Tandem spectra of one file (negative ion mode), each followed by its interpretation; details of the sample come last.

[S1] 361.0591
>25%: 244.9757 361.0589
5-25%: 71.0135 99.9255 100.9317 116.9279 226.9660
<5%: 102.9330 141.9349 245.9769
Likely inorganic or metal-containing ion. (p = 0.65). Energy setting: 50.

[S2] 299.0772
>25%: 93.0346 [C6H5O-] 137.0249 [C7H5O3-]
5-25%: 138.0285
Ion C13H15O8-, likely [M-H]- of C13H16O8; structure open. (p = 1.00). Energy setting: 50.
Chance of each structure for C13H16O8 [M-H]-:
Benzoic acid + 1O, O-Hex, O=C(O)c1ccc(OC2OC(CO)C(O)C(O)C2O)cc1, p=0.15
none of these, p=0.85

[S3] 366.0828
>25%: 160.0411 [C9H6NO2-] 366.0834 [C16H16NO9- (precursor)]
5-25%: 57.9234 159.0330 [C9H5NO2-•] 190.9985 204.0293 [C10H6NO4-]
Ion C16H16NO9-, likely [M-H]- of C16H17NO9; structure open. (p = 0.86). Energy setting: 50.
Chance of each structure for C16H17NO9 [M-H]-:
Xanthurenate-8-O-glucoside, O=C(O)c1cc(O)c2cccc(OC3OC(CO)C(O)C(O)C3O)c2n1, p=0.10
Zeanoside B, O=C(O)c1cc(=O)[nH]c2c(OC3OC(CO)C(O)C(O)C3O)cccc12, p=0.07
O=C(O)c1cc(OC2OC(CO)C(O)C(O)C2O)c2cccc(O)c2n1, p=0.05
none of these, p=0.78

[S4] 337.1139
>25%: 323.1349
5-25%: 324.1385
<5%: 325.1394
The ion is C13H21O10-. A better scan would help confirm this. Some main peaks are unassigned, so the spectrum may be mixed.

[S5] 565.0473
>25%: 293.1237 [C12H21O8-] 326.0880 [C14H16NO8-] 565.0474 [C15H23N2O17P2- (precursor)]
5-25%: 134.0247 [C7H4NO2-] 164.0356 [C8H6NO3-] 323.1349 [C13H23O9-] 327.0916 342.0840 [C14H16NO9-] 372.0941 401.1096
Ion formula probably C15H23N2O17P2-. (p = 0.68).
Chance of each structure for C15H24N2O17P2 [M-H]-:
Uridine diphosphate glucose, O=c1nc(O)ccn1C1OC(COP(=O)(O)OP(=O)(O)OC2OC(CO)C(O)C(O)C2O)C(O)C1O, p=0.10
none of these, p=0.90

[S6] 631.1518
>25%: 315.0720 [C13H15O9-]
5-25%: 316.0753
<5%: 317.0691 317.0776
Ion formula probably C26H31O18-. (p = 0.89).

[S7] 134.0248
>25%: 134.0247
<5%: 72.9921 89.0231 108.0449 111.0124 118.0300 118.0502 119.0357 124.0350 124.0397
Ion C7H4NO2-, likely [M-H]- of C7H5NO2; structure open.

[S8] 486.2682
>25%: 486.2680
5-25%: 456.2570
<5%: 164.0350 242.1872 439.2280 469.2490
Mass differences fit CH2O to 456.2570. Low-mass fragments fit 164.0350 C8H6NO3-. Formula: undetermined. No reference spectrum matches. Energy setting: 50.

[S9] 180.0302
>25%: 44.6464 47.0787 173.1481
The ion is C8H6NO4-. A better scan would help confirm this. Some main peaks are unassigned, so the spectrum may be mixed. Energy setting: 50.

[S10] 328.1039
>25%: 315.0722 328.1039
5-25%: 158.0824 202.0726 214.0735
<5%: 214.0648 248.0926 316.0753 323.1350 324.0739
The ion is C14H18NO8-. A better scan would help confirm this.

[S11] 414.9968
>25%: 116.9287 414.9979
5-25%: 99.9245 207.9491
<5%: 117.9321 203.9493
Likely inorganic or metal-containing ion. (p = 0.65). Energy setting: 50.

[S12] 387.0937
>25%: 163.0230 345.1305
The ion is C16H19O11-. A better scan would help confirm this. Some main peaks are unassigned, so the spectrum may be mixed.

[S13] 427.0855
>25%: 197.0455 [C9H9O5-] 359.0982 [C15H19O10-]
5-25%: 198.0494 360.1018
<5%: 199.0493 361.1046
Ion C16H20NaO12-, likely [M-H+HCOONa]- of C15H20O10; structure open. Another ion of the same compound would help confirm this. (p = 0.87).

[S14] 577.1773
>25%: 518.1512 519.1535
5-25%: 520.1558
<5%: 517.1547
Ion formula probably C24H33O16-. A better scan would help confirm this. Some main peaks are unassigned, so the spectrum may be mixed.

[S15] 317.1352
>25%: 112.0405 [C5H6NO2-] 116.0716 [C5H10NO2-] 156.0299 [C6H6NO4-] 198.0772 [C9H12NO4-]
5-25%: 154.0867 [C8H12NO2-] 200.0562 [C8H10NO5-] 211.1084 [C10H15N2O3-] 216.0880 [C9H14NO5-] 273.1066 317.1342 [C13H21N2O7- (precursor)]
Ion formula probably C13H21N2O7-. (p = 0.61). Energy setting: 50.

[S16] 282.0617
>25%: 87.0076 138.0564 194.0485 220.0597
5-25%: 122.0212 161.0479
The ion is C12H12NO7-. Another ion of the same compound would help confirm this. Energy setting: 50.

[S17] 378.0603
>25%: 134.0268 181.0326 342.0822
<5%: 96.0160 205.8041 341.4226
Ion formula probably C14H17ClNO9-. Another ion of the same compound would help confirm this. Some main peaks are unassigned, so the spectrum may be mixed. Energy setting: 50.

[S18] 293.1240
>25%: 131.0723 [C6H11O3-] 293.1232 [C12H21O8- (precursor)]
5-25%: 59.0134 [C2H3O2-] 119.0365
<5%: 89.0234 101.0232 127.0777 161.0452 [C6H9O5-] 173.0880
Ion C12H21O8-, likely [M-H]- of C12H22O8; structure open. A better scan would help confirm this. (p = 0.85). Energy setting: 50.
Chance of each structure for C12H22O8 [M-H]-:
CCCCC(O)C(=O)OCC1OC(O)C(O)C(O)C1O, p=0.09
(3,4,5,6-tetrahydroxyoxan-2-yl)methyl 5-hydroxyhexanoate, CC(O)CCCC(=O)OCC1OC(O)C(O)C(O)C1O, p=0.04
none of these, p=0.87

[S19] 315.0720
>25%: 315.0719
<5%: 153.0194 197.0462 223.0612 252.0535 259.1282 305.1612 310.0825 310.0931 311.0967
The ion is C13H15O9-. A better scan would help confirm this.

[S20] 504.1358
>25%: 504.1360 [C20H26NO14- (precursor)]
5-25%: 202.0713 [C8H12NO5-] 303.1196 315.0723 [C13H15O9-] 328.1043 [C14H18NO8-]
<5%: 324.0728 [C14H14NO8-] 342.0825 [C14H16NO9-] 359.0974 [C15H19O10-] 389.1443 [C17H25O10-] 469.1887
The ion is C20H26NO14-. A better scan would help confirm this. (p = 0.98).

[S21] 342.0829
>25%: 134.0249 [C7H4NO2-] 342.0828 [C14H16NO9- (precursor)]
5-25%: 162.0193 180.0307 [C8H6NO4-] 182.9939 293.1235 323.1352 326.0886
<5%: 135.0271 211.0244 [C9H7O6-]
[M-H]- of C14H17NO9; a weak lead is DIBOA + O-Hex, O=C1C(OC2OC(CO)C(O)C(O)C2O)Oc2ccccc2N1O or something close to it. (p = 0.68).
Chance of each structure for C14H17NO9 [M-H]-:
DIBOA + O-Hex, O=C1C(OC2OC(CO)C(O)C(O)C2O)Oc2ccccc2N1O, p=0.43
O=C1C(OC2C(CO)OC(O)C(O)C2O)Oc2ccccc2N1O, p=0.07
none of these, p=0.50

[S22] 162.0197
>25%: 134.0248 [C7H4NO2-]
5-25%: 135.0277
Ion formula probably C8H4NO3-. Another ion of the same compound would help confirm this. (p = 0.89).

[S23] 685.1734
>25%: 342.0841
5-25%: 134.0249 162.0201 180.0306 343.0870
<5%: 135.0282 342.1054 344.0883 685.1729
The ion is C28H33N2O18-. Another ion of the same compound would help confirm this. Energy setting: 50.

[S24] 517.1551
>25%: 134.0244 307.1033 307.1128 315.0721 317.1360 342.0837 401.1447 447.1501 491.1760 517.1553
Ion formula probably C22H29O14-. A better scan would help confirm this.

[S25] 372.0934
>25%: 323.1346 326.0879 [C14H16NO8-] 372.0938 [C15H18NO10- (precursor)]
5-25%: 164.0347 [C8H6NO3-] 293.1244 327.0906
<5%: 134.0238 324.1387 328.0921 342.0837 [C14H16NO9-]
Ion formula probably C15H18NO10-. (p = 0.70).

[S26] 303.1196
>25%: 116.0718 [C5H10NO2-] 154.0872 [C8H12NO2-] 156.0301 [C6H6NO4-] 186.0404 [C7H8NO5-] 198.0766 [C9H12NO4-] 303.1197 [C12H19N2O7- (precursor)]
5-25%: 98.0244 [C4H4NO2-] 104.0354 [C3H6NO3-] 124.0402 [C6H6NO2-] 241.1189 [C11H17N2O4-]
Ion formula probably C12H19N2O7-. (p = 0.79). Energy setting: 50.

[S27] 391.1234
>25%: 44.9975 [CHO2-] 183.0643 [C7H12NaO4-]
5-25%: 60.8703 289.5430
Ion formula probably C14H24NaO11-. Another ion of the same compound would help confirm this. (p = 0.52). Energy setting: 50.

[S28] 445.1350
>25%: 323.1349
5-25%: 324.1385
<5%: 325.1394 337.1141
Ion formula probably C21H22FN4O4S-.

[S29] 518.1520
>25%: 323.1353 [C13H23O9-] 326.0878 [C14H16NO8-]
5-25%: 164.0359 [C8H6NO3-] 324.1379 361.0602 445.1355 [C19H25O12-] 486.2676 518.1520 [C21H28NO14- (precursor)]
<5%: 293.1244 [C12H21O8-] 327.0915
Ion C21H28NO14-, likely [M-H]- of C21H29NO14; structure open. A better scan would help confirm this. (p = 0.92).

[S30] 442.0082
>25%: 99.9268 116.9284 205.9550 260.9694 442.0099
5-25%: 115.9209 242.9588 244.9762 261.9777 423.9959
Likely inorganic or metal-containing ion. (p = 0.65). Energy setting: 50.

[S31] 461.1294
>25%: 403.1250 [C17H23O11-]
5-25%: 399.1294 [C18H23O10-] 404.1268
Ion C19H25O13-, likely [M-H]- of C19H26O13; structure open. A better scan would help confirm this. (p = 0.84).
Chance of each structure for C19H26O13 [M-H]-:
O=C(OC1C(CO)OC(OC2(CO)OC(CO)C(O)C2O)C(O)C1O)c1ccc(O)cc1, p=0.24
O=C(OCC1OC(CO)(OC2OC(CO)C(O)C(O)C2O)C(O)C1O)c1ccc(O)cc1, p=0.13
O=C(OC1C(CO)OC(CO)(OC2OC(CO)C(O)C(O)C2O)C1O)c1ccc(O)cc1, p=0.12
O=C(OC1C(O)C(CO)OC(OC2(CO)OC(CO)C(O)C2O)C1O)c1ccc(O)cc1, p=0.09
O=C(OCC1OC(OC2(CO)OC(CO)C(O)C2O)C(O)C(O)C1O)c1ccccc1O, p=0.08
none of these, p=0.34

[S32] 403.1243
>25%: 315.0723 [C13H15O9-] 403.1245 [C17H23O11- (precursor)]
5-25%: 197.0452 [C9H9O5-] 223.0612 [C11H11O5-] 305.1607 316.0754 323.1341 329.0890 342.0831 359.0982 [C15H19O10-]
Ion C17H23O11-, likely [M-H]- of C17H24O11; structure open. A better scan would help confirm this. (p = 0.84).
Chance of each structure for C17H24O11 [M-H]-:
Feretoside, COC(=O)C1=COC(OC2OC(CO)C(O)C(O)C2O)C2C(CO)=CC(O)C12, p=0.25
10-Hydroxy majoroside, COC(=O)C1=COC(OC2OC(CO)C(O)C(O)C2O)C2=C(CO)C(O)CC12, p=0.07
none of these, p=0.68

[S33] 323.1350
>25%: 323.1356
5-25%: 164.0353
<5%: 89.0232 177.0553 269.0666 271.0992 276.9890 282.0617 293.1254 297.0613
The ion is C13H23O9-. A better scan would help confirm this.

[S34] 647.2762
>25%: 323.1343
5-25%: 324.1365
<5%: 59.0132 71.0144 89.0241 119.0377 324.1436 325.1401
Possibly a dimer of the ion at 323.1343. Candidate ion formulas, none certain: C27H43N4O14- 0.09. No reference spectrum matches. Energy setting: 50.
